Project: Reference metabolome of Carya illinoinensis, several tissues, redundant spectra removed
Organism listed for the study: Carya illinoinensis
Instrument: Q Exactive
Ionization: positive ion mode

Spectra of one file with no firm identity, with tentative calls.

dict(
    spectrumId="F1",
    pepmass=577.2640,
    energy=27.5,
    msms={69.034: 4, 81.070: (4, "C6H9+"), 91.055: (21, "C7H7+"), 107.086: (8, "C8H11+"), 119.049: (27, "C8H7O+"), 121.101: (5, "C9H13+"), 133.101: (18, "C10H13+"), 137.096: (9, "C9H13O+"), 147.044: (25, "C9H7O2+"), 175.039: (44, "C10H7O3+"), 191.143: (33, "C13H19O+"), 207.065: (100, "C11H11O4+"), 269.081: (12, "C16H13O4+"), 369.117: 5}
)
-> Ion C30H41O11+, likely [M+H]+ of C30H40O11; structure open.

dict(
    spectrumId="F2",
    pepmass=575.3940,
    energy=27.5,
    msms={67.055: (69, "C5H7+"), 71.086: (40, "C5H11+"), 79.055: (78, "C6H7+"), 81.071: (80, "C6H9+"), 91.055: (68, "C7H7+"), 93.070: (100, "C7H9+"), 95.086: (52, "C7H11+"), 105.070: (56, "C8H9+"), 107.086: (38, "C8H11+"), 119.086: (35, "C9H11+"), 179.143: (93, "C12H19O+"), 277.216: (77, "C18H29O2+"), 281.175: (58, "C16H25O4+"), 557.383: (78, "C34H53O6+ (H2O lost)")}
)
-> Best ion formula, uncertain: C34H55O7+.

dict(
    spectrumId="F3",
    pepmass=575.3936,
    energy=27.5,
    msms={55.055: (46, "C4H7+"), 67.055: (100, "C5H7+"), 79.055: (81, "C6H7+"), 81.071: (79, "C6H9+"), 91.055: (74, "C7H7+"), 93.070: (72, "C7H9+"), 95.086: (71, "C7H11+"), 105.070: (62, "C8H9+"), 107.086: (38, "C8H11+"), 119.086: (42, "C9H11+"), 131.086: (50, "C10H11+"), 525.357: (54, "C33H49O5+ (CH6O2 lost)"), 543.368: (61, "C33H51O6+ (CH4O lost)"), 575.396: (39, "C34H55O7+ (precursor)")}
)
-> Ion C34H55O7+, likely [M+H]+ of C34H54O7; structure open.

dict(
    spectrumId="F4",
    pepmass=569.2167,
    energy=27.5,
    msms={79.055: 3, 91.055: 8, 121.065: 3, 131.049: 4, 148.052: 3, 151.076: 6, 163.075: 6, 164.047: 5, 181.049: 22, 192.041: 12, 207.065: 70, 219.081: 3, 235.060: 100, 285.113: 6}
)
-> Tentative formulas, best first: C34H33O8+ (86% of fragment height). Top candidate: [M+H]+ of C34H32O8. Under C34H33O8+: fragment formulas: 285.113 C17H17O4+, 235.060 C12H11O5+, 207.065 C11H11O4+, 181.049 C9H9O4+, 163.075 C10H11O2+, 151.076 C9H11O2+, 91.055 C7H7+.

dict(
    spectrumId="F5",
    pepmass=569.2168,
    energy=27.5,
    msms={53.039: 1, 91.055: 2, 95.050: 2, 103.055: (27, "C8H7+"), 131.049: (100, "C9H7O+"), 132.053: 1, 138.031: 2, 166.026: 2, 167.085: 3, 181.049: (67, "C9H9O4+"), 184.037: 2, 285.112: (18, "C17H17O4+")}
)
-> Best ion formula, uncertain: C34H33O8+.

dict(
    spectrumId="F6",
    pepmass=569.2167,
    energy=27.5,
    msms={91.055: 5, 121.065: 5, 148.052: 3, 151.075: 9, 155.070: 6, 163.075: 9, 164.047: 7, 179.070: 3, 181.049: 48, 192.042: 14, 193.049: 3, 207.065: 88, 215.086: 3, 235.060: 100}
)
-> Tentative formulas, best first: C34H33O8+ (100% of fragment height). Top candidate: [M+H]+ of C34H32O8. Under C34H33O8+: main product ions: 235.060 C12H11O5+, 207.065 C11H11O4+, 181.049 C9H9O4+, 163.075 C10H11O2+, 155.070 C8H11O3+, 151.075 C9H11O2+, 121.065 C8H9O+, 91.055 C7H7+.

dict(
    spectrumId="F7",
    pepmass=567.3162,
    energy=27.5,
    msms={55.055: (28, "C4H7+"), 67.055: (99, "C5H7+"), 69.034: (16, "C4H5O+"), 69.071: (15, "C5H9+"), 79.055: (32, "C6H7+"), 81.034: (61, "C5H5O+"), 81.071: (57, "C6H9+"), 91.055: (30, "C7H7+"), 93.070: (37, "C7H9+"), 95.086: (22, "C7H11+"), 107.086: (22, "C8H11+"), 109.101: (48, "C8H13+"), 173.117: (19, "C9H17O3+"), 567.317: (100, "C30H47O10+ (precursor)")}
)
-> Best ion formula, uncertain: C30H47O10+.

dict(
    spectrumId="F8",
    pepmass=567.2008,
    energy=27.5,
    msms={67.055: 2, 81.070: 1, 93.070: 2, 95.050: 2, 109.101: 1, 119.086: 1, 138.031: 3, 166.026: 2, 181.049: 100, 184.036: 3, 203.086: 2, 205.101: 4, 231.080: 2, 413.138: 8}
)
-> Tentative formulas, best first: C34H31O8+ (85% of fragment height). Top candidate: [M+H]+ of C34H30O8. Under C34H31O8+: assigned ions: 413.138 C26H21O5+, 205.101 C16H13+, 181.049 C9H9O4+.

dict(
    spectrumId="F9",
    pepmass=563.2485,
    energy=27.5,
    msms={81.034: (4, "C5H5O+"), 81.070: (4, "C6H9+"), 89.039: (5, "C7H5+"), 93.070: 4, 95.086: (4, "C7H11+"), 105.070: 4, 117.034: (14, "C8H5O+"), 119.086: 4, 145.028: (41, "C9H5O2+"), 149.060: (8, "C9H9O2+"), 177.055: (100, "C10H9O3+"), 193.049: 4, 303.049: 4, 339.107: (4, "C16H19O8+")}
)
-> Ion C29H39O11+, likely [M+H]+ of C29H38O11; structure open.

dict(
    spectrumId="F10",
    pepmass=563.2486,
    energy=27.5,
    msms={81.034: (5, "C5H5O+"), 81.070: (6, "C6H9+"), 89.039: (6, "C7H5+"), 95.086: 4, 105.070: 4, 107.086: (4, "C8H11+"), 117.034: (15, "C8H5O+"), 145.028: (46, "C9H5O2+"), 149.060: (8, "C9H9O2+"), 149.096: (4, "C10H13O+"), 177.055: (100, "C10H9O3+"), 207.138: (4, "C13H19O2+"), 321.096: 4, 339.108: (4, "C16H19O8+")}
)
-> Ion C29H39O11+, likely [M+H]+ of C29H38O11; structure open.

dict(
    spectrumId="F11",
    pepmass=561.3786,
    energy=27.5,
    msms={55.055: (47, "C4H7+"), 67.055: (94, "C5H7+"), 79.055: (68, "C6H7+"), 81.034: (47, "C5H5O+"), 81.071: (84, "C6H9+"), 91.055: (87, "C7H7+"), 93.070: (73, "C7H9+"), 95.086: (52, "C7H11+"), 105.070: (76, "C8H9+"), 107.086: (49, "C8H11+"), 119.086: (66, "C9H11+"), 131.086: (53, "C10H11+"), 147.117: (44, "C11H15+"), 543.368: (100, "C33H51O6+ (H2O lost)")}
)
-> Ion C33H53O7+, likely [M+H]+ of C33H52O7; structure open.

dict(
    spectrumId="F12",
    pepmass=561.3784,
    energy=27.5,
    msms={67.055: (96, "C5H7+"), 79.055: (86, "C6H7+"), 81.034: (76, "C5H5O+"), 81.071: (100, "C6H9+"), 91.055: (85, "C7H7+"), 93.070: (87, "C7H9+"), 95.086: (58, "C7H11+"), 105.070: (58, "C8H9+"), 107.086: (55, "C8H11+"), 179.143: (77, "C12H19O+"), 267.159: (55, "C15H23O4+"), 277.216: (90, "C18H29O2+"), 543.367: (73, "C33H51O6+ (H2O lost)"), 561.378: (73, "C33H53O7+ (precursor)")}
)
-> Ion C33H53O7+, likely [M+H]+ of C33H52O7; structure open.

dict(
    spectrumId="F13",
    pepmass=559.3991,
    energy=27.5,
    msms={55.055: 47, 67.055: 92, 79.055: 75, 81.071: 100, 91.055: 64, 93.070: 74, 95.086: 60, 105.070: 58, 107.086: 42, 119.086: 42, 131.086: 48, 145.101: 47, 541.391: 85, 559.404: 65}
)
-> Fragments with one fitting formula: 145.101 C11H13+, 131.086 C10H11+, 119.086 C9H11+, 107.086 C8H11+, 105.070 C8H9+, 95.086 C7H11+, 93.070 C7H9+, 91.055 C7H7+. Commonly read as 91.055 (benzyl or tropylium), though other structures fit.

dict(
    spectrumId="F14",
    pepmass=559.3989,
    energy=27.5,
    msms={55.055: (31, "C4H7+"), 67.055: (77, "C5H7+"), 79.055: (100, "C6H7+"), 81.071: (91, "C6H9+"), 91.055: (65, "C7H7+"), 93.070: (86, "C7H9+"), 95.086: (55, "C7H11+"), 105.070: (56, "C8H9+"), 107.086: (33, "C8H11+"), 147.117: (41, "C11H15+"), 171.117: (32, "C13H15+"), 281.175: (40, "C16H25O4+"), 335.258: (55, "C21H35O3+"), 541.390: (89, "C34H53O5+ (H2O lost)")}
)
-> Best ion formula, uncertain: C34H55O6+.

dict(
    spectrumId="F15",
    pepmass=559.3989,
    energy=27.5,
    msms={55.055: (30, "C4H7+"), 67.055: (100, "C5H7+"), 79.055: (84, "C6H7+"), 81.071: (82, "C6H9+"), 91.055: (64, "C7H7+"), 93.070: (91, "C7H9+"), 95.086: (54, "C7H11+"), 105.070: (53, "C8H9+"), 107.086: (35, "C8H11+"), 119.086: (36, "C9H11+"), 147.117: (31, "C11H15+"), 281.174: (34, "C16H25O4+"), 335.258: (32, "C21H35O3+"), 541.390: (43, "C34H53O5+ (H2O lost)")}
)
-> Best ion formula, uncertain: C34H55O6+.

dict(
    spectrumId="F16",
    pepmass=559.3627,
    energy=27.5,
    msms={55.055: (44, "C4H7+"), 67.055: (80, "C5H7+"), 79.055: (77, "C6H7+"), 81.034: (71, "C5H5O+"), 81.071: (100, "C6H9+"), 91.055: (74, "C7H7+"), 93.070: (61, "C7H9+"), 95.086: (44, "C7H11+"), 105.070: (71, "C8H9+"), 107.086: (65, "C8H11+"), 119.086: (57, "C9H11+"), 133.101: (39, "C10H13+"), 275.201: (67, "C18H27O2+"), 559.365: (80, "C33H51O7+ (precursor)")}
)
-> Best ion formula, uncertain: C33H51O7+.

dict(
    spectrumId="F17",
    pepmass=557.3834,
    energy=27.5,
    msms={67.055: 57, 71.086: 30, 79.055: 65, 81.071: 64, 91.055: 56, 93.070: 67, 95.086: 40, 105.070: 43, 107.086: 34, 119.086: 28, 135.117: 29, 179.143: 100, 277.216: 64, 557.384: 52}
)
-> Fragments with one fitting formula: 135.117 C10H15+, 119.086 C9H11+, 107.086 C8H11+, 105.070 C8H9+, 95.086 C7H11+, 93.070 C7H9+, 91.055 C7H7+. Commonly read as 91.055 (benzyl or tropylium), though other structures fit.

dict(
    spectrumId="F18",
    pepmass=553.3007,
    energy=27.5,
    msms={59.050: (27, "C3H7O+"), 69.034: (20, "C4H5O+"), 95.086: (36, "C7H11+"), 107.086: (27, "C8H11+"), 109.029: (27, "C6H5O2+"), 109.102: (35, "C8H13+"), 121.101: (41, "C9H13+"), 123.081: (49, "C8H11O+"), 133.101: (100, "C10H13+"), 137.096: (91, "C9H13O+"), 165.091: (35, "C10H13O2+"), 181.050: (19, "C9H9O4+"), 183.102: (61, "C10H15O3+"), 191.143: (66, "C13H19O+")}
)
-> Best ion formula, uncertain: C29H45O10+.

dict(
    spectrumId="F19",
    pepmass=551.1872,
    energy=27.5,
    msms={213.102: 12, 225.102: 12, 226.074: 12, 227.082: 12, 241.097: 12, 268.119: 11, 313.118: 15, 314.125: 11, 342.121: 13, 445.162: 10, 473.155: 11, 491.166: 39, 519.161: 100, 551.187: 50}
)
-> Precursor loses CH4O to 519.161, C2H4O2 to 491.166, C12H20O10 to 227.082. Tentative formulas, best first: C25H31N2O12+ (96% of fragment height). Top candidate: [M+H]+ of C25H30N2O12. Under C25H31N2O12+: assigned ions: 519.161 C24H27N2O11+, 491.166 C23H27N2O10+, 473.155 C23H25N2O9+, 445.162 C22H25N2O8+, 313.118 C17H17N2O4+, 268.119 C13H18NO5+, 241.097 C14H13N2O2+, 227.082 C13H11N2O2+, 225.102 C14H13N2O+, 213.102 C13H13N2O+.

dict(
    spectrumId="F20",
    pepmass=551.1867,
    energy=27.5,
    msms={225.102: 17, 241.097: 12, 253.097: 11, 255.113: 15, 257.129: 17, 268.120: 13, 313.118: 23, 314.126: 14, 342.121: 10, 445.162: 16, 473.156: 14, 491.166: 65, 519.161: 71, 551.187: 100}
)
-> Precursor loses CH4O to 519.161, C2H4O2 to 491.166. Tentative formulas, best first: C25H31N2O12+ (93% of fragment height); C21H37NaO13P+ (100% of fragment height). Top candidate: [M+H]+ of C25H30N2O12. Under C25H31N2O12+: assigned ions: 519.161 C24H27N2O11+, 491.166 C23H27N2O10+, 473.156 C23H25N2O9+, 445.162 C22H25N2O8+, 313.118 C17H17N2O4+, 257.129 C15H17N2O2+, 255.113 C15H15N2O2+, 253.097 C15H13N2O2+, 241.097 C14H13N2O2+, 225.102 C14H13N2O+.

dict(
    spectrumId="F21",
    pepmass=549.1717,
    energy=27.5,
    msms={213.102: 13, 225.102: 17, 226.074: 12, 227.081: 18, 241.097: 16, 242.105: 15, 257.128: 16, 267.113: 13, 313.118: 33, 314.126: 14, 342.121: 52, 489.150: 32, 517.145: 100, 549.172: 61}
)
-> Precursor loses CH4O to 517.145, C2H4O2 to 489.150. Tentative formulas, best first: C25H29N2O12+ (100% of fragment height); C26H33N2O7S2+ (100% of fragment height).

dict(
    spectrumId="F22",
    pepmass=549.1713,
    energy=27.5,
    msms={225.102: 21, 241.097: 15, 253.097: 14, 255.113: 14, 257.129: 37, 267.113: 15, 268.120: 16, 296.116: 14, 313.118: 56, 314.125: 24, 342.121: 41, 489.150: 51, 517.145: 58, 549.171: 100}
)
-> Precursor loses CH4O to 517.145, C2H4O2 to 489.150. Tentative formulas, best first: C25H29N2O12+ (95% of fragment height). Top candidate: [M+H]+ of C25H28N2O12. Under C25H29N2O12+: peaks explained: 517.145 C24H25N2O11+, 489.150 C23H25N2O10+, 313.118 C17H17N2O4+, 267.113 C16H15N2O2+, 257.129 C15H17N2O2+, 255.113 C15H15N2O2+, 253.097 C15H13N2O2+, 241.097 C14H13N2O2+, 225.102 C14H13N2O+.

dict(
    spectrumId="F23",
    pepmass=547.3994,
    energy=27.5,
    msms={67.055: (93, "C5H7+"), 79.055: (49, "C6H7+"), 81.034: (49, "C5H5O+"), 81.071: (94, "C6H9+"), 83.086: (30, "C6H11+"), 91.055: (43, "C7H7+"), 93.070: (45, "C7H9+"), 95.050: (31, "C6H7O+"), 95.086: (64, "C7H11+"), 105.070: (34, "C8H9+"), 119.086: (29, "C9H11+"), 193.122: (43, "C12H17O2+"), 211.133: (39, "C12H19O3+"), 547.399: (100, "C33H55O6+ (precursor)")}
)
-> Best ion formula, uncertain: C33H55O6+.

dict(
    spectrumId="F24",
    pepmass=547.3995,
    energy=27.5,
    msms={55.055: (24, "C4H7+"), 67.055: (77, "C5H7+"), 69.071: (22, "C5H9+"), 79.055: (37, "C6H7+"), 81.034: (35, "C5H5O+"), 81.071: (73, "C6H9+"), 83.086: (23, "C6H11+"), 91.055: (39, "C7H7+"), 93.070: (35, "C7H9+"), 95.086: (48, "C7H11+"), 105.070: (25, "C8H9+"), 193.122: (34, "C12H17O2+"), 211.133: (38, "C12H19O3+"), 547.400: (100, "C33H55O6+ (precursor)")}
)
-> Best ion formula, uncertain: C33H55O6+.

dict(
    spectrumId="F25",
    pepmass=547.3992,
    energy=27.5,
    msms={55.055: (24, "C4H7+"), 67.055: (68, "C5H7+"), 69.071: (21, "C5H9+"), 79.055: (31, "C6H7+"), 81.034: (31, "C5H5O+"), 81.071: (65, "C6H9+"), 91.055: (33, "C7H7+"), 93.070: (31, "C7H9+"), 95.050: (30, "C6H7O+"), 95.086: (44, "C7H11+"), 105.070: (27, "C8H9+"), 193.122: (24, "C12H17O2+"), 211.133: (27, "C12H19O3+"), 547.400: (100, "C33H55O6+ (precursor)")}
)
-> Best ion formula, uncertain: C33H55O6+.

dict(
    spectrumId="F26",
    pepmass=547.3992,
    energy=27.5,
    msms={55.055: (29, "C4H7+"), 67.055: (79, "C5H7+"), 79.055: (38, "C6H7+"), 81.034: (43, "C5H5O+"), 81.071: (81, "C6H9+"), 91.055: (40, "C7H7+"), 93.070: (38, "C7H9+"), 95.086: (49, "C7H11+"), 105.070: (28, "C8H9+"), 109.102: (24, "C8H13+"), 133.101: (23, "C10H13+"), 193.122: (37, "C12H17O2+"), 211.133: (41, "C12H19O3+"), 547.399: (100, "C33H55O6+ (precursor)")}
)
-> Best ion formula, uncertain: C33H55O6+.

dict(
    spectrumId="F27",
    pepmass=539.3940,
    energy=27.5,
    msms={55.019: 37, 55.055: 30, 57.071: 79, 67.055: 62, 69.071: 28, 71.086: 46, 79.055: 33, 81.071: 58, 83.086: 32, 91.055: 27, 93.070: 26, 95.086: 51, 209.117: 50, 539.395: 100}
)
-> Fragments with one fitting formula: 95.086 C7H11+, 93.070 C7H9+, 91.055 C7H7+. Commonly read as 91.055 (benzyl or tropylium), though other structures fit.

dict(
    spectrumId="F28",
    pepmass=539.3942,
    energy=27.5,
    msms={55.055: (46, "C4H7+"), 57.071: (71, "C4H9+"), 67.055: (91, "C5H7+"), 69.071: (50, "C5H9+"), 79.055: (82, "C6H7+"), 81.071: (100, "C6H9+"), 91.055: (84, "C7H7+"), 93.070: (61, "C7H9+"), 95.086: (81, "C7H11+"), 105.070: (56, "C8H9+"), 107.086: (46, "C8H11+"), 119.086: (46, "C9H11+"), 227.127: (48, "C12H19O4+"), 313.274: (71, "C19H37O3+")}
)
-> Best ion formula, uncertain: C31H55O7+.

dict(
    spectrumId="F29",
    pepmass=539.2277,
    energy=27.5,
    msms={81.070: (32, "C6H9+"), 85.065: (23, "C5H9O+"), 91.055: (31, "C7H7+"), 93.071: (25, "C7H9+"), 105.071: (22, "C8H9+"), 121.102: (25, "C9H13+"), 137.060: (100, "C8H9O2+"), 151.075: (48, "C9H11O2+"), 161.060: (55, "C10H9O2+"), 175.075: (33, "C11H11O2+"), 189.091: (30, "C12H13O2+"), 195.101: (22, "C11H15O3+"), 297.113: (24, "C18H17O4+"), 355.153: 22}
)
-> Best ion formula, uncertain: C30H35O9+.
